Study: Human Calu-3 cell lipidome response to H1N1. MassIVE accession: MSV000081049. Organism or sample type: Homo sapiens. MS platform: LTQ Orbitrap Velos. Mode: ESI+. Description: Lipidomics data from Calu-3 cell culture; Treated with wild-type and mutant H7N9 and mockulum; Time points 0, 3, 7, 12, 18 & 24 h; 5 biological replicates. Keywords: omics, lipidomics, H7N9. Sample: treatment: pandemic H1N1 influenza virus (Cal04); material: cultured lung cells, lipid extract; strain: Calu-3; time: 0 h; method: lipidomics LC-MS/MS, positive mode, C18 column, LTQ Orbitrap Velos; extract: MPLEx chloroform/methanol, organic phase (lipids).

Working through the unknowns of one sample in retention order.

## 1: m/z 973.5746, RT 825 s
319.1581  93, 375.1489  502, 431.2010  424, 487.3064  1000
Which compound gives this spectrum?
Tentative composition C54H82N2NaO12+. This scan alone may not settle the call. Estimated probability 0.71.

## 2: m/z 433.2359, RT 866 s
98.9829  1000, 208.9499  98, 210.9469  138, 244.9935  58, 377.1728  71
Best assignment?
Candidate ion formulas, none certain: C24H34KN4O+ (score 0.70, explains 44%). Top candidate: [M+K]+ of C24H34N4O.

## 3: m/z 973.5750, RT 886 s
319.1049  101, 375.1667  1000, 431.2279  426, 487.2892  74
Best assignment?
Tentative composition C54H82N2NaO12+. This scan alone may not settle the call. Estimated probability 0.72.
Peak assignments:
- 319.1049 C17H16N2NaO3+
- 431.2279 C21H35O9+

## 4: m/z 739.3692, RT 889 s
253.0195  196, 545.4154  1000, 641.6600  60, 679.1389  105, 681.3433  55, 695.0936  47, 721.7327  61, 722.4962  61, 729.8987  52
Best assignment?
Candidate ion formulas, none certain: C43H55N4O3S2+ (score 0.16, explains 51%).

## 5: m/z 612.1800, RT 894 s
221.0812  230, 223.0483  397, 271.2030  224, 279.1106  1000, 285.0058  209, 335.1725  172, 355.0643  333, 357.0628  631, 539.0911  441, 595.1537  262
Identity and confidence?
Candidate ion formulas, none certain: C33H30N3O7S+ (score 0.09, explains 96%). Precursor loses NH3 to 595.1537.

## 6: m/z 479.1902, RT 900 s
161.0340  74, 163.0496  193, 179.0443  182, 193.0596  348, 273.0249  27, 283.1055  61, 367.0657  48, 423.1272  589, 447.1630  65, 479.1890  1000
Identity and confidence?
Precursor loses CH4O to 447.1630, C4H8 to 423.1272.

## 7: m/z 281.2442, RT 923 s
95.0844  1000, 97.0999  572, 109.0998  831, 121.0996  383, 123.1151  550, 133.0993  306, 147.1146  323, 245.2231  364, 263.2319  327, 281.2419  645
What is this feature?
Precursor loses 2 H2O to 245.2231.

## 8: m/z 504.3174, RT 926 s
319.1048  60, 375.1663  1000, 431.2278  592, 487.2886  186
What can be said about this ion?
Candidate ion formulas, none certain: C25H46NO9+ (score 0.80, explains 70%); C26H50NO4S2+ (score 0.15, explains 84%). Top candidate: [M+NH4]+ of C25H42O9. Assuming C25H46NO9+: fragments: 487.2886 C25H43O9+, 431.2278 C21H35O9+, 375.1663 C17H27O9+.

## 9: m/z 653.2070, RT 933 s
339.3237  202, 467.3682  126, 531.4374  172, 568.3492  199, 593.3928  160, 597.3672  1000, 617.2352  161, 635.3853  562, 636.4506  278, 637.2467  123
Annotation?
Tentative composition C30H37O16+. Some main peaks are unassigned, so the spectrum may be mixed.

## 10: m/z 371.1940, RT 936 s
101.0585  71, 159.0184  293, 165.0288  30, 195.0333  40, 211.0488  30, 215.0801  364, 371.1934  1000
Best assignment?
Reads as metal adduct ion. Estimated probability 0.51.

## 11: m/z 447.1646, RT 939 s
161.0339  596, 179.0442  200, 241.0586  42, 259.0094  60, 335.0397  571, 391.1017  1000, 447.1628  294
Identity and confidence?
Candidate ion formulas, none certain: C22H24N4NaO5+ (score 0.10, explains 100%). Precursor loses C4H8 to 391.1017.

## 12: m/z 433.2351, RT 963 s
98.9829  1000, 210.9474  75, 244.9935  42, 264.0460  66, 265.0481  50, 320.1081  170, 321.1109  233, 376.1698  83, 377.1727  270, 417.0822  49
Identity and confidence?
Candidate ion formulas, none certain: C24H34KN4O+ (score 0.62, explains 45%). Top candidate: [M+K]+ of C24H34N4O. Assuming C24H34KN4O+: peaks explained: 377.1727 C20H26KN4O+, 321.1109 C16H18KN4O+, 265.0481 C12H10KN4O+. Precursor loses C4H8 to 377.1727.

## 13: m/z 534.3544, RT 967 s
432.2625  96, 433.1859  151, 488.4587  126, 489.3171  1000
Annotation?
Candidate ion formulas, none certain: C25H54NNaO7P+ (score 0.25, explains 51%).

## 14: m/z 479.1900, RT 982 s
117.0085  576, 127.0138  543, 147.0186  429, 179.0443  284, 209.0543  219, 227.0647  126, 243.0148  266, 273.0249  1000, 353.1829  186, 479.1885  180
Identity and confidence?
Probably not a sample metabolite as such: calcium adduct ion, CaC18H35N2O10+. Estimated probability 0.51.

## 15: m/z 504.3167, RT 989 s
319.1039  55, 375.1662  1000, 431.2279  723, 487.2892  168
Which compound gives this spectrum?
Candidate ion formulas, none certain: C25H46NO9+ (score 0.87, explains 74%). Top candidate: [M+NH4]+ of C25H42O9. Assuming C25H46NO9+: peaks explained: 487.2892 C25H43O9+, 431.2279 C21H35O9+, 375.1662 C17H27O9+, 319.1039 C13H19O9+. Precursor loses NH3 to 487.2892.

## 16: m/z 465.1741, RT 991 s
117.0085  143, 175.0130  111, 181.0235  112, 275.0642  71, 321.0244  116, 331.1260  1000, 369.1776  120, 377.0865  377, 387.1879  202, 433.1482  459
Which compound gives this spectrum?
Probably not a sample metabolite as such: calcium adduct ion, CaC15H34N2O10Na+. Estimated probability 0.52.

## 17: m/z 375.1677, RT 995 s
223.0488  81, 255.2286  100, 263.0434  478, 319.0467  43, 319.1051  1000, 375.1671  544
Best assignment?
Candidate ion formulas, none certain: C16H28N2O6P+ (score 0.30, explains 77%). Precursor loses C4H8 to 319.1051.

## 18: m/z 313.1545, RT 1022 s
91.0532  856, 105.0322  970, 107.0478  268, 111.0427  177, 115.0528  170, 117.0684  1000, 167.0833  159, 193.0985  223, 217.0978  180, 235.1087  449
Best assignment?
Precursor loses C6H6 to 235.1087.

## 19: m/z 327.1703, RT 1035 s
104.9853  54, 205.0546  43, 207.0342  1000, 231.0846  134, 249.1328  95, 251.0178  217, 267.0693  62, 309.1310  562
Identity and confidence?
Tentative composition C19H23N2O3+. This scan alone may not settle the call. Some main peaks are unassigned, so the spectrum may be mixed.

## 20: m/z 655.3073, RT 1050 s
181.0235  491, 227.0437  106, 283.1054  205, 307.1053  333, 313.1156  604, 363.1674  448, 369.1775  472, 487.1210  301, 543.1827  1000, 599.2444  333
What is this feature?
Candidate ion formulas, none certain: C31H47N2O13+ (score 0.13, explains 96%). Precursor loses C4H8 to 599.2444.

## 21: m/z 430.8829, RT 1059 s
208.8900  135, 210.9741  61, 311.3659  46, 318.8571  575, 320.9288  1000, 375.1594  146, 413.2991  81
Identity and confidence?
Reads as inorganic or metal-containing ion. This scan alone may not settle the call. Estimated probability 0.78.

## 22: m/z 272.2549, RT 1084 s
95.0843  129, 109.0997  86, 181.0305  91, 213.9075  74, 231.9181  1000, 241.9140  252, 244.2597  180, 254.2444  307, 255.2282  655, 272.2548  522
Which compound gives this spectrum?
Precursor loses NH3 to 255.2282, H2O to 254.2444, CO to 244.2597.

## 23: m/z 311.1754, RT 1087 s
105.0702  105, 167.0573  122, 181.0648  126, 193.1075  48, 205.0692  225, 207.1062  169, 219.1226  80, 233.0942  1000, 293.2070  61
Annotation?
Tentative composition C19H23N2O2+. This scan alone may not settle the call.

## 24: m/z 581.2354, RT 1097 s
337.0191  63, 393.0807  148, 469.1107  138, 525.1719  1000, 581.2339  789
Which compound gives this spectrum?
Candidate ion formulas, none certain: C27H37N2O12+ (score 0.09, explains 95%). Precursor loses C4H8 to 525.1719.

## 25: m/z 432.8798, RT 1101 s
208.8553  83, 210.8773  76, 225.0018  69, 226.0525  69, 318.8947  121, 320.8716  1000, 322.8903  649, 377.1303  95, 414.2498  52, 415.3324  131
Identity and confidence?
Reads as inorganic or metal-containing ion. This scan alone may not settle the call. Estimated probability 0.74.

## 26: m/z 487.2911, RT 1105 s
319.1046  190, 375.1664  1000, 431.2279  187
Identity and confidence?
Candidate ion formulas, none certain: C26H39N4O5+ (score 0.17, explains 100%). Precursor loses C4H8 to 431.2279.

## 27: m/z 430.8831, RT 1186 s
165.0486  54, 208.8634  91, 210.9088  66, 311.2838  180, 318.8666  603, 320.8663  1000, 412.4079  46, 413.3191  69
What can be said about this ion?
Reads as inorganic or metal-containing ion. This scan alone may not settle the call. Estimated probability 0.73.

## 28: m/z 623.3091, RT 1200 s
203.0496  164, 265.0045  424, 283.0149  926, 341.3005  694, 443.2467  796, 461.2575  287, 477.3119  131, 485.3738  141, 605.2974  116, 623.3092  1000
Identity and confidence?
Precursor loses H2O to 605.2974, C6H10O5 to 461.2575, C6H12O6 to 443.2467.

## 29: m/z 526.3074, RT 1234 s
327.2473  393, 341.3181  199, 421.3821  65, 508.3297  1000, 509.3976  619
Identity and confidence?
Tentative composition C33H40N3O3+. This scan alone may not settle the call. Some main peaks are unassigned, so the spectrum may be mixed.

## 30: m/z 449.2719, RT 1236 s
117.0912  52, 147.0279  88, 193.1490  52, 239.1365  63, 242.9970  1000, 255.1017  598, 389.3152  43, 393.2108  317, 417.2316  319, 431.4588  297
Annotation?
Precursor loses C4H8 to 393.2108. Fragments with one fitting formula: 117.0912 C6H13O2+.

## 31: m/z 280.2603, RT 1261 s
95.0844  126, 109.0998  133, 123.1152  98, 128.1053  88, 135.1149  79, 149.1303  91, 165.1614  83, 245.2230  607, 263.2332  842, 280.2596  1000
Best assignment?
Precursor loses NH3 to 263.2332, H2O + NH3 to 245.2230.

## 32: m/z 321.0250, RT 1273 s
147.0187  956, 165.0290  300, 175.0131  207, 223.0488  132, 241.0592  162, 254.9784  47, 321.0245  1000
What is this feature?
Precursor loses HPO3 to 241.0592, H3PO4 to 223.0488.

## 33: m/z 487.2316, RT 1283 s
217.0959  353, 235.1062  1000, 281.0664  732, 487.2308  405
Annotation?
Candidate ion formulas, none certain: C26H32N4NaO4+ (score 0.10, explains 100%).

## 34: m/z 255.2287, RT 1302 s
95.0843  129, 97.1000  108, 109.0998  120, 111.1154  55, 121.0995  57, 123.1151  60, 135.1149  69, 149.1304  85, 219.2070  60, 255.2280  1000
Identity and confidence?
Precursor loses 2 H2O to 219.2070.
